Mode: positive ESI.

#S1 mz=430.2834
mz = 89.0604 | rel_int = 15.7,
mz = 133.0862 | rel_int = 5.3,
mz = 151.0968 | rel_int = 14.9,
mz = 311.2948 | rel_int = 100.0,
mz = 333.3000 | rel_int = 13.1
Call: Ion formula C19H44NO7S+; adduct and structure open. tR 712 s.

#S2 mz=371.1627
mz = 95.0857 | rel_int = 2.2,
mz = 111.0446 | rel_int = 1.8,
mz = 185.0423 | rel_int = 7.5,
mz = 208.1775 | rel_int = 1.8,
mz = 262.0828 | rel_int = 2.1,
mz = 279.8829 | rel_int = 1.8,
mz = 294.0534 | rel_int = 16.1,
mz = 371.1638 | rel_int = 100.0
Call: Reads as siloxane background ion. This scan alone may not settle the call. tR 712 s.

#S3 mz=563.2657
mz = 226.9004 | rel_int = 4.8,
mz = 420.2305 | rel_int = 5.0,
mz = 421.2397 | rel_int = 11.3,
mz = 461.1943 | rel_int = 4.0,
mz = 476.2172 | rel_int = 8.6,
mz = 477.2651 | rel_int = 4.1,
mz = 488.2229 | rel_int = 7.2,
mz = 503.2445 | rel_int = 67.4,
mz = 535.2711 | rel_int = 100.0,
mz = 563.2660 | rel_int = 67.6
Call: Ion formula probably C34H35N4O4+. Class: Tetrapyrroles and derivatives. tR 713 s.
Chance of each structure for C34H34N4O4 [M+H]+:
  C=CC1=C(C)c2cc3[nH]c(cc4nc(cc5[nH]c(cc1n2)c(C)c5CCC(=O)O)C(CCOC=O)=C4C)c(C)c3C=C, p=0.20
  something else, p=0.80
Peaks:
  420.2305 C25H30N3O3+
  488.2229 C33H30NO3+
  535.2711 C33H35N4O3+
  563.2660 C34H35N4O4+ (precursor)

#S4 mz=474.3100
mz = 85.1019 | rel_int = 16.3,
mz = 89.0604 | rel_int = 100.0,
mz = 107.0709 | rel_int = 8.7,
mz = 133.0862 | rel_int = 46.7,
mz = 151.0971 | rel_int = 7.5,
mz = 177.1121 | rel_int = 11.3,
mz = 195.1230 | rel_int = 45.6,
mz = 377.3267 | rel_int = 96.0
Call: Tentatively CCCCCCCCCCCCCOCCOCCOCCOCCOS(=O)(=O)O or a related isomer (C21H44O8S, [M+NH4]+). Class: Organic sulfuric acids and derivatives. tR 715 s.
Chance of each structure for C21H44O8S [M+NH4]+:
  CCCCCCCCCCCCCOCCOCCOCCOCCOS(=O)(=O)O, p=0.63
  something else, p=0.37
Peaks:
  85.1019 C6H13+
  89.0604 C4H9O2+
  107.0709 C4H11O3+
  151.0971 C6H15O4+
  177.1121 C8H17O4+
  195.1230 C8H19O5+
  377.3267 C21H45O5+

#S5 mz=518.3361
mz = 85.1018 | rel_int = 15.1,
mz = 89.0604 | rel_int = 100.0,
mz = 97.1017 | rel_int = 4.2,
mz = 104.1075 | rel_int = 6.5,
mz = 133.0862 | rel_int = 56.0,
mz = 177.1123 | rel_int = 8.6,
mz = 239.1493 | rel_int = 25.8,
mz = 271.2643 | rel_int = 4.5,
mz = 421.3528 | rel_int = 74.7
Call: Likely CCCCCCCCCCCCCOCCOCCOCCOCCOCCOS(=O)(=O)O or a close isomer (C23H48O9S, [M+NH4]+). Class: Organic sulfuric acids and derivatives. tR 715 s.
Chance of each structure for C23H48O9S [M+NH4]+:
  CCCCCCCCCCCCCOCCOCCOCCOCCOCCOS(=O)(=O)O, p=0.70
  something else, p=0.30
Peaks:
  85.1018 C6H13+
  89.0604 C4H9O2+
  97.1017 C7H13+
  177.1123 C8H17O4+
  239.1493 C10H23O6+
  271.2643 C17H35O2+
  421.3528 C23H49O6+

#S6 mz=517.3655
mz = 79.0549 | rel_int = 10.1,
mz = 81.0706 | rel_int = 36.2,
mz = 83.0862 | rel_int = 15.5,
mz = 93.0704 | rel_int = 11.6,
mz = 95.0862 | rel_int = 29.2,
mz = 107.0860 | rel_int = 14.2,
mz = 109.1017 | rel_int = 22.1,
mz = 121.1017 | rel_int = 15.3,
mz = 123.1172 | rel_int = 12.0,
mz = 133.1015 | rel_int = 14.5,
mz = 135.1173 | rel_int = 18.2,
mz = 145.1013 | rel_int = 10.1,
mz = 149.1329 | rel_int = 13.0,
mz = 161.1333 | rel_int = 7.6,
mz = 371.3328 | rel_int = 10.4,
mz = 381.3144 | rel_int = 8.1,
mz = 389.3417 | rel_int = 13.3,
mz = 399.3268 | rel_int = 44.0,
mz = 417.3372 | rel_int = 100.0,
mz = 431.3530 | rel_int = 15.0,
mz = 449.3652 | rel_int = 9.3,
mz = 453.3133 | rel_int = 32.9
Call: Ion formula probably C29H54ClO5+. Another ion of the same compound would help confirm this. tR 718 s.
Peaks:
  79.0549 C6H7+
  81.0706 C6H9+
  83.0862 C6H11+
  93.0704 C7H9+
  95.0862 C7H11+
  107.0860 C8H11+
  109.1017 C8H13+
  121.1017 C9H13+
  123.1172 C9H15+
  135.1173 C10H15+
  149.1329 C11H17+
  161.1333 C12H17+
  371.3328 C26H43O+
  399.3268 C27H43O2+
  417.3372 C27H45O3+
  431.3530 C28H47O3+
  449.3652 C28H49O4+

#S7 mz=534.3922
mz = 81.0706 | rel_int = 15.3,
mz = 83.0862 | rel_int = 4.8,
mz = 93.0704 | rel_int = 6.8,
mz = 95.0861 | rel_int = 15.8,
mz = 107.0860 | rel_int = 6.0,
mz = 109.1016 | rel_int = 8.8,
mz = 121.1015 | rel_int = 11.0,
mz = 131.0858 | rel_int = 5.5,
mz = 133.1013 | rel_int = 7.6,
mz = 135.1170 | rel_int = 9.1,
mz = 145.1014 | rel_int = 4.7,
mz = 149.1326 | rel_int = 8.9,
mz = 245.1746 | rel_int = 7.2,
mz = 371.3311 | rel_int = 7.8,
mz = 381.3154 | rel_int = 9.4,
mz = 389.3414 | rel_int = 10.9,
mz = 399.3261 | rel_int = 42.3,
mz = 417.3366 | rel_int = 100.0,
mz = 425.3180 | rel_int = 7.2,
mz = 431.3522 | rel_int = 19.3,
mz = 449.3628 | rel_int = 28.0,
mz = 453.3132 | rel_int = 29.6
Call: C29H57ClNO5+; most likely C29H53ClO5 as [M+NH4]+. No structure assigned. tR 719 s.

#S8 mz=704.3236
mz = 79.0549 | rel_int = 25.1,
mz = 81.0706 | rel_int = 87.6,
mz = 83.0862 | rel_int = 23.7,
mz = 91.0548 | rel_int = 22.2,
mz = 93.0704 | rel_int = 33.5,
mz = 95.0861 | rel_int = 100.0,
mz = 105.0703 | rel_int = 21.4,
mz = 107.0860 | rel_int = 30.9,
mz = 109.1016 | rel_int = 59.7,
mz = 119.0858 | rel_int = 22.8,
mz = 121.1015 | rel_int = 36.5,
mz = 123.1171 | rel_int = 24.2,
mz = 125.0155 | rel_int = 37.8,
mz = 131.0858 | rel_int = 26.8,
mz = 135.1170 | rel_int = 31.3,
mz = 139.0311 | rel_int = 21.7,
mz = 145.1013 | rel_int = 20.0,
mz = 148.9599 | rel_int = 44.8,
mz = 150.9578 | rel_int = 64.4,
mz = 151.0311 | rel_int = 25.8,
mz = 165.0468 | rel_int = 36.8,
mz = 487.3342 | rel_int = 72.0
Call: Small ions: 135.1170 C10H15+, 131.0858 C10H11+, 123.1171 C9H15+, 121.1015 C9H13+, 119.0858 C9H11+, 109.1016 C8H13+, 107.0860 C8H11+, 105.0703 C8H9+, 95.0861 C7H11+, 93.0704 C7H9+, 91.0548 C7H7+, 83.0862 C6H11+, 81.0706 C6H9+, 79.0549 C6H7+. Possible markers: 91.0548 (benzyl or tropylium). No confident formula. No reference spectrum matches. tR 726 s.

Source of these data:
Source given for the study: environmental samples
MS platform: Q Exactive
Preparation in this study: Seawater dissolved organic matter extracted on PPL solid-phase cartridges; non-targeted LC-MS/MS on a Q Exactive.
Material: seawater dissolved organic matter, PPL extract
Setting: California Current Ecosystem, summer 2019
Extract: PPL solid-phase extraction
Study: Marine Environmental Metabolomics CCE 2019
